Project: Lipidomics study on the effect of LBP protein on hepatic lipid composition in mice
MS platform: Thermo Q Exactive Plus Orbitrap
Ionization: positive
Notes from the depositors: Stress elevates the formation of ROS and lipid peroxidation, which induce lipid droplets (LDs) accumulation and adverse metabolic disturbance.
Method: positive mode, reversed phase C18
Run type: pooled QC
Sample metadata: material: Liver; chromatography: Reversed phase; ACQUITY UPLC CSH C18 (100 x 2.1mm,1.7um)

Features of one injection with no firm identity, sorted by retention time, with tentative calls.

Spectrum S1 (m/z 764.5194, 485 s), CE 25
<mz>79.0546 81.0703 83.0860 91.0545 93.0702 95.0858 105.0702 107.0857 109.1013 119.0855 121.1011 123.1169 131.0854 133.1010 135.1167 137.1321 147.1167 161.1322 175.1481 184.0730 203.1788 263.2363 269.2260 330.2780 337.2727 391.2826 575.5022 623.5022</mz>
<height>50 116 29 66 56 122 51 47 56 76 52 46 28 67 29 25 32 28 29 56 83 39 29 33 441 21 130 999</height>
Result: Composition C43H75NO8P+; not identified further.

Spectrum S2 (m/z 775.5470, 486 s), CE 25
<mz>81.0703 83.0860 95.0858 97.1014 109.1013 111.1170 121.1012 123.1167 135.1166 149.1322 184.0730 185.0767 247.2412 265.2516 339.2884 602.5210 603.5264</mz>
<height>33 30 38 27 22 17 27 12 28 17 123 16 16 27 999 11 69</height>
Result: Best ion formula, uncertain: C42H80O10P+.

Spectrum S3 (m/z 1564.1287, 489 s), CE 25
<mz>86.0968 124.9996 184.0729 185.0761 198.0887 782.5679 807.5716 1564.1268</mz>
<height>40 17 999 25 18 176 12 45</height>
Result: Likely the lipid PC 36:4 (C44H80NO8P, [2M+H]+). This ion alone may not settle the call.
Peak assignments: 184.0729 = C5H15NO4P+ | 1564.1268 = precursor

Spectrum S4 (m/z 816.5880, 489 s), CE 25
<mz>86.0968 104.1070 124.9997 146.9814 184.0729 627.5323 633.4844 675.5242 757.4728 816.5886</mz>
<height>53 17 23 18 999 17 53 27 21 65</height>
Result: Best ion formula, uncertain: C46H84NNaO7P+.
Peak assignments: 86.0968 = C5H12N+ | 816.5886 = precursor

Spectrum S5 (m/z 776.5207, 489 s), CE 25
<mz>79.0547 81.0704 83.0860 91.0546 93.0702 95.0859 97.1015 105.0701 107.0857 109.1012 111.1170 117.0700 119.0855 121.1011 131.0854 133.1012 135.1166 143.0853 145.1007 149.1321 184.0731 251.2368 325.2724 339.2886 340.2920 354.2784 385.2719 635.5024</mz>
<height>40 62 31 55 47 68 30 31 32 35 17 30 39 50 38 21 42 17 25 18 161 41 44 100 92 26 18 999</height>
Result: Composition C44H75NO8P+; not identified further.

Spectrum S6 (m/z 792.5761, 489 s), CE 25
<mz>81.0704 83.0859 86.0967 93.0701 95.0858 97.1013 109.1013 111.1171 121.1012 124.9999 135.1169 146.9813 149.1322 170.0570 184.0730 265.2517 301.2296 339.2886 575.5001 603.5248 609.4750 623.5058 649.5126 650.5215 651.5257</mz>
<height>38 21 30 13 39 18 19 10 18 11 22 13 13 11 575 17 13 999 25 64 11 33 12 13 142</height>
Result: Composition C42H83NO10P+; not identified further.

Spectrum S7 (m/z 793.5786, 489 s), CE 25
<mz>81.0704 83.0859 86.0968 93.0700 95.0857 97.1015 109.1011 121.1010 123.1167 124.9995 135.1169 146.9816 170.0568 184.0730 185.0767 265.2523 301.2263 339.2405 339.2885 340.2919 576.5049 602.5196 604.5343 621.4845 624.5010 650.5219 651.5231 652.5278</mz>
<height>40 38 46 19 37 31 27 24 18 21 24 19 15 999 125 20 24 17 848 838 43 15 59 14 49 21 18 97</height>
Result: Composition C42H83NO10P+; not identified further. What was isolated is the M+1 isotope of that ion.

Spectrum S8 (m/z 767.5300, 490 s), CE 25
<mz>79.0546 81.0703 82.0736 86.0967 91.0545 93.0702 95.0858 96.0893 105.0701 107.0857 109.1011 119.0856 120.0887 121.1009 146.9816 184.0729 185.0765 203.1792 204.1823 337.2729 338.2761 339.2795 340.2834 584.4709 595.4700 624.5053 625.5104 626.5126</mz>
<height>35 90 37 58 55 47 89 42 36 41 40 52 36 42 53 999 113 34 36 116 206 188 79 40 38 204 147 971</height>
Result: Best ion formula, uncertain: C42H76N2O8P+. This ion alone may not settle the call.
Peak assignments: 81.0703 = C6H9+ | 86.0967 = C5H12N+ | 91.0545 = C7H7+ | 93.0702 = C7H9+ | 95.0858 = C7H11+ | 107.0857 = C8H11+ | 119.0856 = C9H11+ | 121.1009 = C9H13+ | 184.0729 = C5H15NO4P+ | 337.2729 = C21H37O3+ | 339.2795 = C23H35N2+
